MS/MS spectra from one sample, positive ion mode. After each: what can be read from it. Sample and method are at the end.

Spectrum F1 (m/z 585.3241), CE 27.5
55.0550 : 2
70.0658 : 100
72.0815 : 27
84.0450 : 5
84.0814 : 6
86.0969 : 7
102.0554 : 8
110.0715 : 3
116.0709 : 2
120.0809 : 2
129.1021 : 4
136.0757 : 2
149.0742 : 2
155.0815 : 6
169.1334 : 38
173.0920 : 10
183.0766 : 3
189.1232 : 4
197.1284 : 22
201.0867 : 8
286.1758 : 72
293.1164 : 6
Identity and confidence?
Low-mass fragments fit 173.0920 C7H13N2O3+, 102.0554 C4H8NO2+, 86.0969 C5H12N+, 84.0814 C5H10N+, 84.0450 C4H6NO+, 72.0815 C4H10N+, 70.0658 C4H8N+. Often a marker: 70.0658 (proline immonium); isomers are possible. Tentative formulas, best first: C26H45N6O9+, score 0.10. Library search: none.

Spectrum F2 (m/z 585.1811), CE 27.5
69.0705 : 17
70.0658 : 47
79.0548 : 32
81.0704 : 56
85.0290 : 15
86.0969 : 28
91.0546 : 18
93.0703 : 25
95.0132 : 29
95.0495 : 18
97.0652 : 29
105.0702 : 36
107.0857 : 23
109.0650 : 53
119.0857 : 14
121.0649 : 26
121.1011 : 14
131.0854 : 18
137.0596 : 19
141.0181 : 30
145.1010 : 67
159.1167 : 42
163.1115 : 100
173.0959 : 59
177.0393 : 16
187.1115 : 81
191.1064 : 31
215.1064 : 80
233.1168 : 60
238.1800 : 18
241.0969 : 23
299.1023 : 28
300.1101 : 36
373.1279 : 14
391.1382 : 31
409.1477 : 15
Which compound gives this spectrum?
Low-mass fragments fit 159.1167 C12H15+, 145.1010 C11H13+, 131.0854 C10H11+, 121.1011 C9H13+, 119.0857 C9H11+, 109.0650 C7H9O+, 107.0857 C8H11+, 105.0702 C8H9+, 97.0652 C6H9O+, 95.0495 C6H7O+, 95.0132 C5H3O2+, 93.0703 C7H9+, 91.0546 C7H7+, 86.0969 C5H12N+, 85.0290 C4H5O2+, 81.0704 C6H9+, 79.0548 C6H7+, 70.0658 C4H8N+, 69.0705 C5H9+. Often a marker: 91.0546 (benzyl or tropylium), 86.0969 (leucine or isoleucine immonium), 70.0658 (proline immonium); isomers are possible. Formula: undetermined. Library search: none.

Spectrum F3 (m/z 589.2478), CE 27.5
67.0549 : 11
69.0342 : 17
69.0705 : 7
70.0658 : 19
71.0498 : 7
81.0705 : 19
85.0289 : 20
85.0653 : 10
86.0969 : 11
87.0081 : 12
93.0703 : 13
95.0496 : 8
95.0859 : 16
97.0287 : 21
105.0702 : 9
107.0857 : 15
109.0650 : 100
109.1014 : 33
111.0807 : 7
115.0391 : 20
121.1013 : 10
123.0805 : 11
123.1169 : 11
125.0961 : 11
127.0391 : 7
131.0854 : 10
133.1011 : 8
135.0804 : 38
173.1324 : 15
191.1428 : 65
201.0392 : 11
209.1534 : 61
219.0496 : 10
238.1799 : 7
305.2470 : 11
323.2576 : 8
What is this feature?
Low-mass fragments fit 173.1324 C13H17+, 133.1011 C10H13+, 131.0854 C10H11+, 127.0391 C6H7O3+, 123.1169 C9H15+, 121.1013 C9H13+, 115.0391 C5H7O3+, 111.0807 C7H11O+, 109.1014 C8H13+, 109.0650 C7H9O+, 107.0857 C8H11+, 105.0702 C8H9+, 97.0287 C5H5O2+, 95.0859 C7H11+, 95.0496 C6H7O+, 93.0703 C7H9+, 87.0081 C3H3O3+, 86.0969 C5H12N+, 85.0653 C5H9O+, 85.0289 C4H5O2+, 81.0705 C6H9+, 71.0498 C4H7O+, 70.0658 C4H8N+, 69.0705 C5H9+, 69.0342 C4H5O+, 67.0549 C5H7+. Often a marker: 70.0658 (proline immonium); isomers are possible. Formula: undetermined. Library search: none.

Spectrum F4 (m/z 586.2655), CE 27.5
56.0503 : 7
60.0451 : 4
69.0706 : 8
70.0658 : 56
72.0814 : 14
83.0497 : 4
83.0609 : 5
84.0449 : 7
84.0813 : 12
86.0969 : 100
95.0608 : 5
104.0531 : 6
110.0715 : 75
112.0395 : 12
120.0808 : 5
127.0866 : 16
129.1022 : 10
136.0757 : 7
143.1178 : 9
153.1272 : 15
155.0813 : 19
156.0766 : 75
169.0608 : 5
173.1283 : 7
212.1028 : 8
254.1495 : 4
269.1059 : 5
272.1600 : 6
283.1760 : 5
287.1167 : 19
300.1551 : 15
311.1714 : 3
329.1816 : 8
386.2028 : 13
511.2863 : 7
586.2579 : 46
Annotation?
Low-mass fragments fit 169.0608 C7H9N2O3+, 156.0766 C6H10N3O2+, 112.0395 C5H6NO2+, 110.0715 C5H8N3+, 86.0969 C5H12N+, 84.0813 C5H10N+, 84.0449 C4H6NO+, 83.0609 C4H7N2+, 72.0814 C4H10N+, 70.0658 C4H8N+, 69.0706 C5H9+, 56.0503 C3H6N+. Often a marker: 110.0715 (histidine immonium), 86.0969 (leucine or isoleucine immonium), 70.0658 (proline immonium); isomers are possible. Formula: undetermined. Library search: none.

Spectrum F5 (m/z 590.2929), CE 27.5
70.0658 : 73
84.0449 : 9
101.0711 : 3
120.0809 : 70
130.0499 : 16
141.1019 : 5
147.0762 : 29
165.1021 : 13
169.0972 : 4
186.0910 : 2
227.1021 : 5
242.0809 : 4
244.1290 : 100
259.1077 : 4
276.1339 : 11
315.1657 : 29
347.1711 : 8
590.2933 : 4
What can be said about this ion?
Likely formula C27H39N7O8 ([M+H]+, ion C27H40N7O8+).
Annotated peaks: 70.0658 = C4H8N+; 84.0449 = C4H6NO+; 120.0809 = C8H10N+; 130.0499 = C5H8NO3+; 141.1019 = C7H13N2O+; 147.0762 = C5H11N2O3+; 165.1021 = C9H13N2O+; 227.1021 = C10H15N2O4+; 244.1290 = C10H18N3O4+; 276.1339 = C14H18N3O3+; 590.2933 = C27H40N7O8+ precursor
Candidates for C27H39N7O8 [M+H]+, with the chance of each: CC(NC(=O)C(CCC(N)=O)NC(=O)C(N)Cc1ccccc1)C(=O)N1CCCC1C(=O)NC(CCC(N)=O)C(=O)O (in silico): 0.08; CC(NC(=O)C(N)CCC(N)=O)C(=O)NC(Cc1ccccc1)C(=O)N1CCCC1C(=O)NC(CCC(N)=O)C(=O)O (in silico): 0.04; CC(NC(=O)C(N)Cc1ccccc1)C(=O)NC(CCC(N)=O)C(=O)N1CCCC1C(=O)NC(CCC(N)=O)C(=O)O (in silico): 0.04; none of these: 0.84

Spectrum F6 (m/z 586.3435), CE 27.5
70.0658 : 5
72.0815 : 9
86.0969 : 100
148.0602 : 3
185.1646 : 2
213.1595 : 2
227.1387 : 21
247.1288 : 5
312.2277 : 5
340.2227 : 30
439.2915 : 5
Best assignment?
Low-mass fragments fit 86.0969 C5H12N+, 72.0815 C4H10N+. Often a marker: 86.0969 (leucine or isoleucine immonium); isomers are possible. Formula: undetermined. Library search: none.

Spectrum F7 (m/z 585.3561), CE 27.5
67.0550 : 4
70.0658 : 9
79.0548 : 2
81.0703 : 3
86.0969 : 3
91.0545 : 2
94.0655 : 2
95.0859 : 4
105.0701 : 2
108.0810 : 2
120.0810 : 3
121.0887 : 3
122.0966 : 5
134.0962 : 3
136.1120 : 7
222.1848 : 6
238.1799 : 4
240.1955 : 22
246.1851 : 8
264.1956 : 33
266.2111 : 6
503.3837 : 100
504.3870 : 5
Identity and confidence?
Low-mass fragments fit 136.1120 C9H14N+, 70.0658 C4H8N+. Formula: undetermined. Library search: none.

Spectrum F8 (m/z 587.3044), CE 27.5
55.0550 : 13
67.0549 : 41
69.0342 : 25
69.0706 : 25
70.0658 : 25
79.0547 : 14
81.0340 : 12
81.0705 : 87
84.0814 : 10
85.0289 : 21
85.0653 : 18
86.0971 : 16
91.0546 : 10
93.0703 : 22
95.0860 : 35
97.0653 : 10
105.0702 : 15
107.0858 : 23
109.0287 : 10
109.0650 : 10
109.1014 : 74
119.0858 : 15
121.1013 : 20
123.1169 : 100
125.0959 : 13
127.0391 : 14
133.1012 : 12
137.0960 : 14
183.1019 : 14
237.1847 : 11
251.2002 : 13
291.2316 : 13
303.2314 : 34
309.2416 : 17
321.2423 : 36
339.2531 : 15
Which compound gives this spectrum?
Low-mass fragments fit 133.1012 C10H13+, 127.0391 C6H7O3+, 123.1169 C9H15+, 121.1013 C9H13+, 119.0858 C9H11+, 109.1014 C8H13+, 109.0650 C7H9O+, 109.0287 C6H5O2+, 107.0858 C8H11+, 105.0702 C8H9+, 97.0653 C6H9O+, 95.0860 C7H11+, 93.0703 C7H9+, 91.0546 C7H7+, 86.0971 C5H12N+, 85.0653 C5H9O+, 85.0289 C4H5O2+, 84.0814 C5H10N+, 81.0705 C6H9+, 81.0340 C5H5O+, 79.0547 C6H7+, 70.0658 C4H8N+, 69.0706 C5H9+, 69.0342 C4H5O+, 67.0549 C5H7+, 55.0550 C4H7+. Often a marker: 86.0971 (leucine or isoleucine immonium), 70.0658 (proline immonium); isomers are possible. Formula: undetermined. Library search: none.

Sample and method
Species named by the depositors: Carica papaya
Acquired on: Q Exactive
Study: Reference metabolome of Carica papaya, several tissues, redundant spectra removed
